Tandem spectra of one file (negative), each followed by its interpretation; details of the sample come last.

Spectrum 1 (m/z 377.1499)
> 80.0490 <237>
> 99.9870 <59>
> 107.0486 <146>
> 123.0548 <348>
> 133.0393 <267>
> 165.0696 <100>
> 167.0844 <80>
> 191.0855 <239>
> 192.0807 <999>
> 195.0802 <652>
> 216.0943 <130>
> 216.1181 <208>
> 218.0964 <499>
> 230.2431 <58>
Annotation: Not annotated.

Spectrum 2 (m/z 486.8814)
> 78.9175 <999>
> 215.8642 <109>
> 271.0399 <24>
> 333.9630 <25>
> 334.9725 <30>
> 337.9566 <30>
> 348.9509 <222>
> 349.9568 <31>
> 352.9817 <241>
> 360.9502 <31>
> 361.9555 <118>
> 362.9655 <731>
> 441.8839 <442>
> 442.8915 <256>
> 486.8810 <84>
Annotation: Ion formula probably C20H9Br2O5-. A better scan would help confirm this.

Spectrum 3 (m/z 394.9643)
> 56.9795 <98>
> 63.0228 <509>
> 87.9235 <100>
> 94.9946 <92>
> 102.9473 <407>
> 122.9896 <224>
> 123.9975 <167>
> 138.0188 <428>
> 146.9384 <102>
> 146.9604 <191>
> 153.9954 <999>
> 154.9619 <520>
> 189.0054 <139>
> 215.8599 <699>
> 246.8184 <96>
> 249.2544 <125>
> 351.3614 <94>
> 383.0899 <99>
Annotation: Ion formula C14H7N2O8S2-; adduct and structure open.

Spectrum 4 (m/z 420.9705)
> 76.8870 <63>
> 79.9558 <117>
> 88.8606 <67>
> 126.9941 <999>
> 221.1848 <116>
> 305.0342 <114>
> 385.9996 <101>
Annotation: [M-H]- of C19H12Cl2O5S; best candidate, uncertain: Chlorophenol red, O=S1(=O)OC(c2ccc(O)c(Cl)c2)(c2ccc(O)c(Cl)c2)c2ccccc21. Class: Benzofurans.
Possible structures for C19H12Cl2O5S [M-H]- (probability): Chlorophenol red, O=S1(=O)OC(c2ccc(O)c(Cl)c2)(c2ccc(O)c(Cl)c2)c2ccccc21: 0.54 | O=C1C=CC(=C(c2ccc(O)c(Cl)c2)c2ccccc2S(=O)(=O)O)C=C1Cl: 0.26 | not listed: 0.20
Annotated peaks: 126.9941 C6H4ClO- | 305.0342 C19H10ClO2- (HClO3S lost)

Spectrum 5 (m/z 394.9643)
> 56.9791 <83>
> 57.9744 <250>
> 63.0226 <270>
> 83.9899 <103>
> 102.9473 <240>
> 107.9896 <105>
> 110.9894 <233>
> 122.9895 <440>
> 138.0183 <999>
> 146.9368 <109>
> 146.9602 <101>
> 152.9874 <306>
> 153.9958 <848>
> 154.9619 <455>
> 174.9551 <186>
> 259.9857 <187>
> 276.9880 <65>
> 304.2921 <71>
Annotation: [M-H]- of C14H8N2O8S2, probably Ellman's reagent, O=C(O)c1cc(SSc2ccc([N+](=O)[O-])c(C(=O)O)c2)ccc1[N+](=O)[O-].

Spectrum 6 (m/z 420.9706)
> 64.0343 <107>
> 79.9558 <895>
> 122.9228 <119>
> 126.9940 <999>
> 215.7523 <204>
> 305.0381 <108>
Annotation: [M-H]- of C19H12Cl2O5S; best candidate, uncertain: Chlorophenol red, O=S1(=O)OC(c2ccc(O)c(Cl)c2)(c2ccc(O)c(Cl)c2)c2ccccc21. Class: Benzofurans.
Possible structures for C19H12Cl2O5S [M-H]- (probability): Chlorophenol red, O=S1(=O)OC(c2ccc(O)c(Cl)c2)(c2ccc(O)c(Cl)c2)c2ccccc21: 0.50 | O=C1C=CC(=C(c2ccc(O)c(Cl)c2)c2ccccc2S(=O)(=O)O)C=C1Cl: 0.24 | not listed: 0.26
Annotated peaks: 126.9940 C6H4ClO-

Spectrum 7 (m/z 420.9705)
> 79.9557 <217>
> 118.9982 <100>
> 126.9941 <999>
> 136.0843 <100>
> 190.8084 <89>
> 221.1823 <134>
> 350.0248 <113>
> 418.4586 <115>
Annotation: Likely formula C19H12Cl2O5S ([M-H]-, ion C19H11Cl2O5S-). Class: Benzofurans. A better scan would help confirm this.
Possible structures for C19H12Cl2O5S [M-H]- (probability): Chlorophenol red, O=S1(=O)OC(c2ccc(O)c(Cl)c2)(c2ccc(O)c(Cl)c2)c2ccccc21: 0.37 | O=C1C=CC(=C(c2ccc(O)c(Cl)c2)c2ccccc2S(=O)(=O)O)C=C1Cl: 0.28 | O=S1(=O)OC(c2ccc(O)cc2Cl)(c2ccc(O)cc2Cl)c2ccccc21: 0.03 | not listed: 0.32
Annotated peaks: 126.9941 C6H4ClO-

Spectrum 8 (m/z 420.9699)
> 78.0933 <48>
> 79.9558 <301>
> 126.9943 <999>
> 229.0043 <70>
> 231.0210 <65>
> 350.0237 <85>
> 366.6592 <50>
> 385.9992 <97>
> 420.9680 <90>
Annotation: [M-H]- of C19H12Cl2O5S; best candidate, uncertain: Chlorophenol red, O=S1(=O)OC(c2ccc(O)c(Cl)c2)(c2ccc(O)c(Cl)c2)c2ccccc21. Class: Benzofurans.
Possible structures for C19H12Cl2O5S [M-H]- (probability): Chlorophenol red, O=S1(=O)OC(c2ccc(O)c(Cl)c2)(c2ccc(O)c(Cl)c2)c2ccccc21: 0.55 | O=C1C=CC(=C(c2ccc(O)c(Cl)c2)c2ccccc2S(=O)(=O)O)C=C1Cl: 0.26 | not listed: 0.19
Annotated peaks: 126.9943 C6H4ClO- | 229.0043 C13H6ClO2- (C6H5ClO3S lost) | 420.9680 C19H11Cl2O5S- (precursor)

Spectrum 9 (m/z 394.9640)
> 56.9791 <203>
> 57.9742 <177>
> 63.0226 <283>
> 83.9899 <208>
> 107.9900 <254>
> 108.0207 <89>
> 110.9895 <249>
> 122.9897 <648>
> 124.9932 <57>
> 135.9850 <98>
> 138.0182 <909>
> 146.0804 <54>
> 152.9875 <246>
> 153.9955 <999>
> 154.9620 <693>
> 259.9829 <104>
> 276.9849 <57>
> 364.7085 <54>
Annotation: [M-H]- of C14H8N2O8S2, probably Ellman's reagent, O=C(O)c1cc(SSc2ccc([N+](=O)[O-])c(C(=O)O)c2)ccc1[N+](=O)[O-].

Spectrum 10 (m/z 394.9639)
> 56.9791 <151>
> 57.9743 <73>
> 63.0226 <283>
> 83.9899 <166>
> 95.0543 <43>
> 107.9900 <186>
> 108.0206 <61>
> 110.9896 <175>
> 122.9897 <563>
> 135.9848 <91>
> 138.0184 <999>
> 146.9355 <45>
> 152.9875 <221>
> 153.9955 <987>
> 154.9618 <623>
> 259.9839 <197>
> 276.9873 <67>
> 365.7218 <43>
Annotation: [M-H]- of C14H8N2O8S2, probably Ellman's reagent, O=C(O)c1cc(SSc2ccc([N+](=O)[O-])c(C(=O)O)c2)ccc1[N+](=O)[O-].

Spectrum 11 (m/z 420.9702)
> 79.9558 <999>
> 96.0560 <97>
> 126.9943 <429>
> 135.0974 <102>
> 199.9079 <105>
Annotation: [M-H]- of C19H12Cl2O5S; a weak lead is Chlorophenol red, O=S1(=O)OC(c2ccc(O)c(Cl)c2)(c2ccc(O)c(Cl)c2)c2ccccc21 or something close to it. Class: Benzofurans.
Possible structures for C19H12Cl2O5S [M-H]- (probability): Chlorophenol red, O=S1(=O)OC(c2ccc(O)c(Cl)c2)(c2ccc(O)c(Cl)c2)c2ccccc21: 0.41 | O=C1C=CC(=C(c2ccc(O)c(Cl)c2)c2ccccc2S(=O)(=O)O)C=C1Cl: 0.32 | O=S1(=O)OC(c2ccc(O)cc2Cl)(c2ccc(O)cc2Cl)c2ccccc21: 0.03 | not listed: 0.24
Annotated peaks: 126.9943 C6H4ClO-

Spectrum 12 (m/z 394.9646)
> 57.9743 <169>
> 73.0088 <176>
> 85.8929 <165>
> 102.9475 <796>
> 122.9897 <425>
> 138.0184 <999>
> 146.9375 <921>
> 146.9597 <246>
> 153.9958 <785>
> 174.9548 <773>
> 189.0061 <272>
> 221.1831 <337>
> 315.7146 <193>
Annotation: Ion formula C14H7N2O8S2-; adduct and structure open.

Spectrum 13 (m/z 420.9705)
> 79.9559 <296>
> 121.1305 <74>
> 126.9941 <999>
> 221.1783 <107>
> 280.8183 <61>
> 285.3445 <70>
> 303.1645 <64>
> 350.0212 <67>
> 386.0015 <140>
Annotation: [M-H]- of C19H12Cl2O5S; best candidate, uncertain: Chlorophenol red, O=S1(=O)OC(c2ccc(O)c(Cl)c2)(c2ccc(O)c(Cl)c2)c2ccccc21. Class: Benzofurans.
Possible structures for C19H12Cl2O5S [M-H]- (probability): Chlorophenol red, O=S1(=O)OC(c2ccc(O)c(Cl)c2)(c2ccc(O)c(Cl)c2)c2ccccc21: 0.54 | O=C1C=CC(=C(c2ccc(O)c(Cl)c2)c2ccccc2S(=O)(=O)O)C=C1Cl: 0.26 | not listed: 0.20
Annotated peaks: 126.9941 C6H4ClO-

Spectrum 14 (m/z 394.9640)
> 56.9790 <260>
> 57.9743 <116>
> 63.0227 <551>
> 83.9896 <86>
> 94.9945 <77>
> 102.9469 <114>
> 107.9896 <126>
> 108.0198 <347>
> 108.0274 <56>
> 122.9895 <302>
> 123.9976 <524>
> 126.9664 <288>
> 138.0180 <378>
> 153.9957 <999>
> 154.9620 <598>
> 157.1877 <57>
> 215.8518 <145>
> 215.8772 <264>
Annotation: [M-H]- of C14H8N2O8S2; best candidate, uncertain: Ellman's reagent, O=C(O)c1cc(SSc2ccc([N+](=O)[O-])c(C(=O)O)c2)ccc1[N+](=O)[O-].

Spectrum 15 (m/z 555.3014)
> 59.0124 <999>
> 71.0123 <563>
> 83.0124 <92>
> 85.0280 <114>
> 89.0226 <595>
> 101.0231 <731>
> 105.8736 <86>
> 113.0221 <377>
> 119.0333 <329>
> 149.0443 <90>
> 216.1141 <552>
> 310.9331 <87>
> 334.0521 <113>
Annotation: Likely CCCCCCCCCCCCOC1OC(CO)C(OC2OC(CO)C(O)C(O)C2O)C(O)C1O or a close isomer (C24H46O11, [M+HCOO]-).
Possible structures (probability): CCCCCCCCCCCCOC1OC(CO)C(OC2OC(CO)C(O)C(O)C2O)C(O)C1O as [M+HCOO]-: 0.17 | CCCCCCCCCCCOC1OC(CO)C(OC2OC(CO)C(O)C(O)C2O)C(O)C1O as [M+CH3COO]-: 0.04 | CCCCCCCCCCCCOCC1OC(OC2OC(CO)C(O)C(O)C2O)C(O)C(O)C1O as [M+HCOO]-: 0.04 | not listed: 0.75
Annotated peaks: 59.0124 C2H3O2- | 71.0123 C3H3O2- | 83.0124 C4H3O2- | 85.0280 C4H5O2- | 89.0226 C3H5O3- | 101.0231 C4H5O3- | 113.0221 C5H5O3- | 119.0333 C4H7O4- | 149.0443 C5H9O5-

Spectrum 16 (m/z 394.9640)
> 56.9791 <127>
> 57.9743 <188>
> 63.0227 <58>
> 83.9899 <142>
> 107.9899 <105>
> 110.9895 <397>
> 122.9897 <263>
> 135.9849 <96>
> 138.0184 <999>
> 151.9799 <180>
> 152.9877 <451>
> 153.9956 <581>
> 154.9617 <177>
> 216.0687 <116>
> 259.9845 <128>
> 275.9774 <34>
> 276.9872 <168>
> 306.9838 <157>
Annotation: [M-H]- of C14H8N2O8S2, probably Ellman's reagent, O=C(O)c1cc(SSc2ccc([N+](=O)[O-])c(C(=O)O)c2)ccc1[N+](=O)[O-].

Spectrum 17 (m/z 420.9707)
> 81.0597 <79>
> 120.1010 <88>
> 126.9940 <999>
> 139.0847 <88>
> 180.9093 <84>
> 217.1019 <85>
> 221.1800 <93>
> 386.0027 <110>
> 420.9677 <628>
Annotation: [M-H]- of C19H12Cl2O5S, probably Chlorophenol red, O=S1(=O)OC(c2ccc(O)c(Cl)c2)(c2ccc(O)c(Cl)c2)c2ccccc21. Class: Benzofurans. A better scan would help confirm this.
Possible structures for C19H12Cl2O5S [M-H]- (probability): Chlorophenol red, O=S1(=O)OC(c2ccc(O)c(Cl)c2)(c2ccc(O)c(Cl)c2)c2ccccc21: 0.75 | not listed: 0.25
Annotated peaks: 126.9940 C6H4ClO- (*c1ccc(O)c(Cl)c1) | 420.9677 C19H11Cl2O5S- (precursor)

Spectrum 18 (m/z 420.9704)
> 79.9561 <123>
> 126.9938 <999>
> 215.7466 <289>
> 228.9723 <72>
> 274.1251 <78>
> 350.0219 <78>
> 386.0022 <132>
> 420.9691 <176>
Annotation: [M-H]- of C19H12Cl2O5S; best candidate, uncertain: Chlorophenol red, O=S1(=O)OC(c2ccc(O)c(Cl)c2)(c2ccc(O)c(Cl)c2)c2ccccc21. Class: Benzofurans.
Possible structures for C19H12Cl2O5S [M-H]- (probability): Chlorophenol red, O=S1(=O)OC(c2ccc(O)c(Cl)c2)(c2ccc(O)c(Cl)c2)c2ccccc21: 0.54 | O=C1C=CC(=C(c2ccc(O)c(Cl)c2)c2ccccc2S(=O)(=O)O)C=C1Cl: 0.26 | not listed: 0.20
Annotated peaks: 126.9938 C6H4ClO- | 420.9691 C19H11Cl2O5S- (precursor)

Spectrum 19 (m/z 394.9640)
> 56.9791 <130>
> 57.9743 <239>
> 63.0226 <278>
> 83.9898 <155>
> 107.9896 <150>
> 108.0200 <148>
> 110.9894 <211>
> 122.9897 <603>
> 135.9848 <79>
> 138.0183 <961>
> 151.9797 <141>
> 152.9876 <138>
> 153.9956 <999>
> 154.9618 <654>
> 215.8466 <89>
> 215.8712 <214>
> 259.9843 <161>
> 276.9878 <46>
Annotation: [M-H]- of C14H8N2O8S2, probably Ellman's reagent, O=C(O)c1cc(SSc2ccc([N+](=O)[O-])c(C(=O)O)c2)ccc1[N+](=O)[O-].

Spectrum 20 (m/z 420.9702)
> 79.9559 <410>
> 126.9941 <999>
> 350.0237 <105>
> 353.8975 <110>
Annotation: [M-H]- of C19H12Cl2O5S; best candidate, uncertain: Chlorophenol red, O=S1(=O)OC(c2ccc(O)c(Cl)c2)(c2ccc(O)c(Cl)c2)c2ccccc21. Class: Benzofurans.
Possible structures for C19H12Cl2O5S [M-H]- (probability): Chlorophenol red, O=S1(=O)OC(c2ccc(O)c(Cl)c2)(c2ccc(O)c(Cl)c2)c2ccccc21: 0.55 | O=C1C=CC(=C(c2ccc(O)c(Cl)c2)c2ccccc2S(=O)(=O)O)C=C1Cl: 0.26 | not listed: 0.19
Annotated peaks: 126.9941 C6H4ClO-

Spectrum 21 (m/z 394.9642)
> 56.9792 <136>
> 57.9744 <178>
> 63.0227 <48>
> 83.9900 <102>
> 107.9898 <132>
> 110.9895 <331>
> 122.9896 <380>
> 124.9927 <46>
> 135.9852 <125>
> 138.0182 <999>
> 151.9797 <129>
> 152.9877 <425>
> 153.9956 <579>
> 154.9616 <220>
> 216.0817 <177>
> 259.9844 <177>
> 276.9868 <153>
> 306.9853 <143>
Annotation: [M-H]- of C14H8N2O8S2, probably Ellman's reagent, O=C(O)c1cc(SSc2ccc([N+](=O)[O-])c(C(=O)O)c2)ccc1[N+](=O)[O-].

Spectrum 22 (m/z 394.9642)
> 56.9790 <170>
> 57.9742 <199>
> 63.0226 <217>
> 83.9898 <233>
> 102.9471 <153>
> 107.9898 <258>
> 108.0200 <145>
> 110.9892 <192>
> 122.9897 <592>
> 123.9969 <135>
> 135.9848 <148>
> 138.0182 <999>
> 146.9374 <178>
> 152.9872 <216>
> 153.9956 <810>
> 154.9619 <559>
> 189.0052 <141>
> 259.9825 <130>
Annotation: [M-H]- of C14H8N2O8S2, probably Ellman's reagent, O=C(O)c1cc(SSc2ccc([N+](=O)[O-])c(C(=O)O)c2)ccc1[N+](=O)[O-].

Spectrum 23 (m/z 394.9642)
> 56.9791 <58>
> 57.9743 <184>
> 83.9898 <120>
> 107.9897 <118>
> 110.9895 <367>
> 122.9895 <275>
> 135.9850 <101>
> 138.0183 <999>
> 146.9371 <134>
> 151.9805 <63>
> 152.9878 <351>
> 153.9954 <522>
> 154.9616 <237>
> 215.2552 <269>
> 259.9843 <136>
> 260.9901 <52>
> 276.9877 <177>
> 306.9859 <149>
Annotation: [M-H]- of C14H8N2O8S2, probably Ellman's reagent, O=C(O)c1cc(SSc2ccc([N+](=O)[O-])c(C(=O)O)c2)ccc1[N+](=O)[O-].

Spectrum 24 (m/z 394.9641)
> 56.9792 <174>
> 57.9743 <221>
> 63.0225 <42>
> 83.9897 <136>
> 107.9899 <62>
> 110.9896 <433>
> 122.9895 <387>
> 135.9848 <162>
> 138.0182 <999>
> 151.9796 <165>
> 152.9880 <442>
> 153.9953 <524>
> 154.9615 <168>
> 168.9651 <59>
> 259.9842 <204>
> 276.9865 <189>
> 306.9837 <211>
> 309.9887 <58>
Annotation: [M-H]- of C14H8N2O8S2, probably Ellman's reagent, O=C(O)c1cc(SSc2ccc([N+](=O)[O-])c(C(=O)O)c2)ccc1[N+](=O)[O-].

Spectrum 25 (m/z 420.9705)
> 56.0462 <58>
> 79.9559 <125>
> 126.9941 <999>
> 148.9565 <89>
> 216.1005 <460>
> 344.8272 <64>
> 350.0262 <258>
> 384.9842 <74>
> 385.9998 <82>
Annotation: Likely formula C19H12Cl2O5S ([M-H]-, ion C19H11Cl2O5S-). Class: Benzofurans. A better scan would help confirm this.
Possible structures for C19H12Cl2O5S [M-H]- (probability): Chlorophenol red, O=S1(=O)OC(c2ccc(O)c(Cl)c2)(c2ccc(O)c(Cl)c2)c2ccccc21: 0.37 | O=C1C=CC(=C(c2ccc(O)c(Cl)c2)c2ccccc2S(=O)(=O)O)C=C1Cl: 0.28 | O=S1(=O)OC(c2ccc(O)cc2Cl)(c2ccc(O)cc2Cl)c2ccccc21: 0.03 | not listed: 0.32
Annotated peaks: 126.9941 C6H4ClO-
